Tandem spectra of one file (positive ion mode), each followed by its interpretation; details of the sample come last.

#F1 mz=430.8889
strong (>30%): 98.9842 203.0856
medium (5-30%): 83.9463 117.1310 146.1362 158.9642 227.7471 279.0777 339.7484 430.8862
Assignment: Likely inorganic or metal-containing ion. This scan alone may not settle the call. (p = 0.78). Retention 1479 s. Energy setting: 21.

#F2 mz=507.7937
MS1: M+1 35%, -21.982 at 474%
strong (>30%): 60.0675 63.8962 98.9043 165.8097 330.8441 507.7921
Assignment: Likely inorganic or metal-containing ion. (p = 0.65). Retention 1484 s. Energy setting: 21.

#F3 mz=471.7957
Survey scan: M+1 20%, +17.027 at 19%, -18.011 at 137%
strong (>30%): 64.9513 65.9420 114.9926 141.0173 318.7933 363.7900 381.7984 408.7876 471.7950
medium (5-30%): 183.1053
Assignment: Likely inorganic or metal-containing ion. (p = 0.65). Retention 1510 s. Energy setting: 21.

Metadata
Organism or sample type: Homo sapiens; human cytomegalovirus
Instrument: Thermo Orbitrap Exploris 240
Material: cultured primary fibroblast cells
Method: positive mode, reversed phase C18
Treatment: HCMV infection with vehicle (water)
Time: 72 hours post infection
Strain: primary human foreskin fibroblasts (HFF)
Sample: chromatography: Reversed phase; Phenomenex Kinetex C18 (100 x 2.1mm,2.6um)
Study: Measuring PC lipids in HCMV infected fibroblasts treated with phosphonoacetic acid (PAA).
